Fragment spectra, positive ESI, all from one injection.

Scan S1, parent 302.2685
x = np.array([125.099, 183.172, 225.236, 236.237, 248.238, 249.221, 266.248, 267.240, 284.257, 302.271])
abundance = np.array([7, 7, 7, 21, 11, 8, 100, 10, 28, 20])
ann = ["", "", "", "C16H30N+ loss of CH6O3", "C17H30N+ loss of 3 H2O", "C17H29O+ loss of 2 H2O + NH3", "C17H32NO+ loss of 2 H2O", "", "C17H34NO2+ loss of H2O", "C17H36NO3+ (precursor)"]
Assignment: Tentative composition C17H36NO3+. A better scan would help confirm this. tR 280 s.

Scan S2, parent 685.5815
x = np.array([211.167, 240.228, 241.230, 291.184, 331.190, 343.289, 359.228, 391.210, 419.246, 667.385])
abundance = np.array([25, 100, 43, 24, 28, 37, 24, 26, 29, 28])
ann = ["", "", "", "C20H23N2+", "", "", "C16H31N4O5+", "", "", ""]
Assignment: Composition C38H77N4O6+; not identified further. A better scan would help confirm this. tR 281 s.
Chance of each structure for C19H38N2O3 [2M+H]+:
Lauramidopropyl betaine, CCCCCCCCCCCC(=O)NCCC[N+](C)(C)CC(=O)[O-], p=30%
not listed, p=70%

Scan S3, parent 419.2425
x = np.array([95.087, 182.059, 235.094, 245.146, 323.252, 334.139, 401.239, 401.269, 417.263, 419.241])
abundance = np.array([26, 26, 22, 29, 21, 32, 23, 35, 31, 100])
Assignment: Tentative composition C24H35O6+. Some main peaks are unassigned, so the spectrum may be mixed. tR 282 s.

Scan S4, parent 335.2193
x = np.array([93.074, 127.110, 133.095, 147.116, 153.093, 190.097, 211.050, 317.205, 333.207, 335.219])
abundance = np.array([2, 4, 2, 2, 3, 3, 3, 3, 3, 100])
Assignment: Composition C20H31O4+; not identified further. A better scan would help confirm this. tR 283 s.

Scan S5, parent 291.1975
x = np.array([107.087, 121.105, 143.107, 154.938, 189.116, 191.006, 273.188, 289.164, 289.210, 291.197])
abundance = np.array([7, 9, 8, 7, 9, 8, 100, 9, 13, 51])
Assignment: Composition C18H27O3+; not identified further. A better scan would help confirm this. tR 285 s.

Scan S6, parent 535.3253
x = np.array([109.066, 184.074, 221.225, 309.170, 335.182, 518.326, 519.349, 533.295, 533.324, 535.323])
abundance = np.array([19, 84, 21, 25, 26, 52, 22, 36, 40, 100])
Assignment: Unknown. tR 285 s.

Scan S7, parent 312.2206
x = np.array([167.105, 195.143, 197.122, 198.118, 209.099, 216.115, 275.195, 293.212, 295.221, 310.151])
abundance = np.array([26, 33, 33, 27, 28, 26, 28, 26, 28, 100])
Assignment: Tentative composition C14H34NO4S+. Another ion of the same compound would help confirm this. Some main peaks are unassigned, so the spectrum may be mixed. tR 287 s.

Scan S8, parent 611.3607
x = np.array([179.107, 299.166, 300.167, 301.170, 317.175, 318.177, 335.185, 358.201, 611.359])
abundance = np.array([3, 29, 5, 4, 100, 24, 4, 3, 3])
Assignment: Tentative composition C28H60NaO8S2+. tR 287 s.

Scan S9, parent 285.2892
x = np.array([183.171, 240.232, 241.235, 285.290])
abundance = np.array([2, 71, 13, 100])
ann = ["", "C15H30NO+ loss of C2H7N", "", "C17H37N2O+ (precursor)"]
Assignment: [M+H]+ of C17H36N2O; probably N-[3-(Dimethylamino)propyl]dodecanamide, CCCCCCCCCCCC(=O)NCCCN(C)C or a near isomer. tR 287 s.
Chance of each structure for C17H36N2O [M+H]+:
N-[3-(Dimethylamino)propyl]dodecanamide, CCCCCCCCCCCC(=O)NCCCN(C)C, p=90%
not listed, p=10%

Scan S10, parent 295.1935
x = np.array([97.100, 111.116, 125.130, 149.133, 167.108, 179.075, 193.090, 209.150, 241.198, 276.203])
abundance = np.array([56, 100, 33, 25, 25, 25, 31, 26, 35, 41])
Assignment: Tentative composition C14H31O4S+. Some main peaks are unassigned, so the spectrum may be mixed. tR 288 s.

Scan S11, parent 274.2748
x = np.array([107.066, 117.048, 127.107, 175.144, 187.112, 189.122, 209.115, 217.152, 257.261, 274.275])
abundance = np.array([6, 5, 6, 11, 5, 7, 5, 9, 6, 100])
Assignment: Tentative composition C16H36NO2+. A better scan would help confirm this. tR 288 s.

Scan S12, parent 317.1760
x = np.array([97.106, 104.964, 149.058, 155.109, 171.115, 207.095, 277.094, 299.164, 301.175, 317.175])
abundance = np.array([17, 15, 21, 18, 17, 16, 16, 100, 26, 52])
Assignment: Tentative composition C19H25O4+. A better scan would help confirm this. Some main peaks are unassigned, so the spectrum may be mixed. tR 289 s.

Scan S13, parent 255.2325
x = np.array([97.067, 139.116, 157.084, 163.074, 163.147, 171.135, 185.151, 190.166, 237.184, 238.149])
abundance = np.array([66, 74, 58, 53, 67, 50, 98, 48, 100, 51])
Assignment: Tentative composition C16H31O2+. Some main peaks are unassigned, so the spectrum may be mixed. tR 291 s.

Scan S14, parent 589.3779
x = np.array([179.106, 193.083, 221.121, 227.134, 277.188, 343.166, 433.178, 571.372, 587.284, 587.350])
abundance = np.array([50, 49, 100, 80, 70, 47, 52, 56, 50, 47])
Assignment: Composition C28H61O8S2+; not identified further. A better scan would help confirm this. Some main peaks are unassigned, so the spectrum may be mixed. tR 291 s.

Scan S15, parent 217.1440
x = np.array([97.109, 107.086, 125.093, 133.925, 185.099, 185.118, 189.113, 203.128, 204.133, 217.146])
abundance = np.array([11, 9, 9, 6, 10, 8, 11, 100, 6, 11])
ann = ["", "C8H11+ loss of C3H10O4", "", "", "", "C10H17O3+ loss of CH4O", "C9H17O4+ loss of C2H4", "C10H19O4+ loss of CH2", "", ""]
Assignment: [M+H]+ of C11H20O4; a weak lead is 10-Methoxy-10-oxodecanoic acid, COC(=O)CCCCCCCCC(=O)O or something close to it. A better scan would help confirm this. tR 292 s.
Chance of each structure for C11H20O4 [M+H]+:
Undecanedioic acid, O=C(O)CCCCCCCCCC(=O)O, p=30%
Dimethyl azelate, COC(=O)CCCCCCCC(=O)OC, p=18%
methyl 8-acetyloxyoctanoate, COC(=O)CCCCCCCOC(C)=O, p=17%
10-Methoxy-10-oxodecanoic acid, COC(=O)CCCCCCCCC(=O)O, p=7%
not listed, p=28%

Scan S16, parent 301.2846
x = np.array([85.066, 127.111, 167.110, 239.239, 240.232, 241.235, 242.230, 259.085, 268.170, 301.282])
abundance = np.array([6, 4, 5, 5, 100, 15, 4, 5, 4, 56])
ann = ["C5H9O+", "", "", "", "C15H30NO+ loss of C2H7NO", "", "", "", "", "C17H37N2O2+ (precursor)"]
Assignment: C17H37N2O2+; most likely C17H36N2O2 as [M+H]+. No structure assigned. A better scan would help confirm this. tR 292 s.
Chance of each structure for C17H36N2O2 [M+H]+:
lauramidopropyl dimethylamine oxide, CCCCCCCCCCCC(=O)NCCC[N+](C)(C)[O-], p=45%
not listed, p=55%

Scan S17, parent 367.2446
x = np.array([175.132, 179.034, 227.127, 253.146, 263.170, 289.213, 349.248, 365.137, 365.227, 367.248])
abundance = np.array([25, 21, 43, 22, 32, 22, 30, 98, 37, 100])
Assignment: Tentative composition C21H35O5+. A better scan would help confirm this. Some main peaks are unassigned, so the spectrum may be mixed. tR 292 s.

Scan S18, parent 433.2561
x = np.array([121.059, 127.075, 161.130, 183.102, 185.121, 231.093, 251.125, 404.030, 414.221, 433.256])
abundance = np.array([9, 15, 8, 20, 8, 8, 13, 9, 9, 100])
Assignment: Tentative composition C23H38NaO6+. Another ion of the same compound would help confirm this. tR 292 s.

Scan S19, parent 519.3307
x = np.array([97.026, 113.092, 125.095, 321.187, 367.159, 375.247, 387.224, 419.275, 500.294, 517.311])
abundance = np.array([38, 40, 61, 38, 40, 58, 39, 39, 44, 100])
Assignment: Tentative composition C28H48NaO7+. A better scan would help confirm this. tR 294 s.

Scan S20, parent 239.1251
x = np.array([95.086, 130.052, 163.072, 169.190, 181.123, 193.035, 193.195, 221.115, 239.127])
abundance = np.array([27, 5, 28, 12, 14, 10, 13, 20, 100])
ann = ["C7H11+ loss of C4H9NaO4", "", "C8H12NaO2+ loss of C3H8O2", "", "C11H17O2+ loss of H3NaO2", "", "", "C11H18NaO3+ loss of H2O", "C11H20NaO4+ (precursor)"]
Assignment: Tentative composition C11H20NaO4+. tR 294 s.

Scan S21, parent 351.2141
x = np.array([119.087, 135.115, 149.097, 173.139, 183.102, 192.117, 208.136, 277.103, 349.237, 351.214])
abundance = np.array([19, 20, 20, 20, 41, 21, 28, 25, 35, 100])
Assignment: Composition C20H31O5+; not identified further. A better scan would help confirm this. Some main peaks are unassigned, so the spectrum may be mixed. tR 295 s.

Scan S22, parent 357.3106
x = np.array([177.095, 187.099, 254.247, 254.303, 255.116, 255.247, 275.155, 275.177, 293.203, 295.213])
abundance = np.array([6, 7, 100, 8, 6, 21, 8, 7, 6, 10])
ann = ["", "", "C16H32NO+ loss of C4H9NO2", "", "", "", "", "", "", ""]
Assignment: Tentative composition C20H41N2O3+. tR 296 s.

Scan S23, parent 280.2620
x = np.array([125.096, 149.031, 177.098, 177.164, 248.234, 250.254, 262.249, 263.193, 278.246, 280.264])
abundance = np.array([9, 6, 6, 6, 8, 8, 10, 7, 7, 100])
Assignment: Tentative composition C18H34NO+. A better scan would help confirm this. tR 298 s.

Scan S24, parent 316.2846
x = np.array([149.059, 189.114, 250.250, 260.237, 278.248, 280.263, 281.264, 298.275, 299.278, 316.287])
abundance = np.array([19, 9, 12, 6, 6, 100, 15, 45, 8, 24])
ann = ["", "", "", "", "", "C18H34NO+ loss of 2 H2O", "", "C18H36NO2+ loss of H2O", "", "C18H38NO3+ (precursor)"]
Assignment: C18H38NO3+; most likely C18H37NO3 as [M+H]+. No structure assigned. tR 298 s.

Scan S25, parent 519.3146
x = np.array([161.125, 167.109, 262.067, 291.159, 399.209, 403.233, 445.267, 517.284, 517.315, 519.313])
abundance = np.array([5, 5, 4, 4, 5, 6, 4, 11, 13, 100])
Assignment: Tentative composition C24H48NaO10+. Another ion of the same compound would help confirm this. tR 299 s.

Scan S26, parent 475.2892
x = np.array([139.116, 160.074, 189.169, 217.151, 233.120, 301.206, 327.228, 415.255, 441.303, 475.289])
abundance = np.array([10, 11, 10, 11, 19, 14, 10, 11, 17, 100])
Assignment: Composition C22H44NaO9+; not identified further. Another ion of the same compound would help confirm this. tR 299 s.

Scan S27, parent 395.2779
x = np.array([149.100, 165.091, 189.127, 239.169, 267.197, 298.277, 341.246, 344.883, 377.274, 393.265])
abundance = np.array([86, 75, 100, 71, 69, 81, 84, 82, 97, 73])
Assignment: Tentative composition C23H39O5+. A better scan would help confirm this. Some main peaks are unassigned, so the spectrum may be mixed. tR 299 s.

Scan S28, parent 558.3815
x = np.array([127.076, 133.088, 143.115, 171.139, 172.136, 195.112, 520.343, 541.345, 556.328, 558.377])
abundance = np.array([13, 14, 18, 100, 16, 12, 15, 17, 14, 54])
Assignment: By mass alone: 171.139 C10H19O2+, 127.076 C7H11O2+. tR 300 s.

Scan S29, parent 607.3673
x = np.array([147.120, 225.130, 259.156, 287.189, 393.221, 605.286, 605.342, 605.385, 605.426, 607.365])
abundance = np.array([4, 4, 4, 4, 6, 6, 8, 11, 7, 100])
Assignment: Tentative composition C28H56NaO12+. Another ion of the same compound would help confirm this. tR 301 s.

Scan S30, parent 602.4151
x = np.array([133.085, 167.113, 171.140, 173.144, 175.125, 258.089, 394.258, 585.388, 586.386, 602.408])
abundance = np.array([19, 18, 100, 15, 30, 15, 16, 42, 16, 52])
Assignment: Tentative composition C28H60NO12+. A better scan would help confirm this. tR 302 s.

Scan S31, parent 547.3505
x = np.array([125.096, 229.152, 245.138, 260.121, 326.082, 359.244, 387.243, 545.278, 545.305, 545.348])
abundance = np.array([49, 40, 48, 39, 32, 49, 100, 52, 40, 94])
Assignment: Tentative composition C28H51O10+. A better scan would help confirm this. tR 303 s.

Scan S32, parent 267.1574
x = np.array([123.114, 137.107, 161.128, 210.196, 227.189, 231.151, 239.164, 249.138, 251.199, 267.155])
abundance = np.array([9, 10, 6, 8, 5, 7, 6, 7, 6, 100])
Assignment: Neutral losses: CO to 239.164. By mass alone: 137.107 C8H13N2+. tR 303 s.

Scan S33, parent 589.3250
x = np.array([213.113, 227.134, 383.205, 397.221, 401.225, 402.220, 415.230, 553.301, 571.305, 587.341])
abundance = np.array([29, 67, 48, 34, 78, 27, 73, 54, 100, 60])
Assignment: Tentative composition C29H49O12+. A better scan would help confirm this. Some main peaks are unassigned, so the spectrum may be mixed. tR 304 s.

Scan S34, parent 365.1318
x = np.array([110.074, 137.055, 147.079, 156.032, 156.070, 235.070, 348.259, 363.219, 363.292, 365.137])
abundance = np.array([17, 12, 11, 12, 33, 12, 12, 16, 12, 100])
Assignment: Tentative composition C20H22NaO5+. Another ion of the same compound would help confirm this. tR 306 s.

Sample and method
Source: Homo sapiens
Mass spectrometer: maXis
Preparation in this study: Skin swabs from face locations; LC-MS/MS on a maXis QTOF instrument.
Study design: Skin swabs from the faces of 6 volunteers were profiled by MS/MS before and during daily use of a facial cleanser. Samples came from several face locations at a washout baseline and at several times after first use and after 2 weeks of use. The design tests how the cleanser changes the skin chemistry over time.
Run details: material: facial skin swab; treatment: Colgate facial cleanser; time: day 1, 4 hours after first use
Data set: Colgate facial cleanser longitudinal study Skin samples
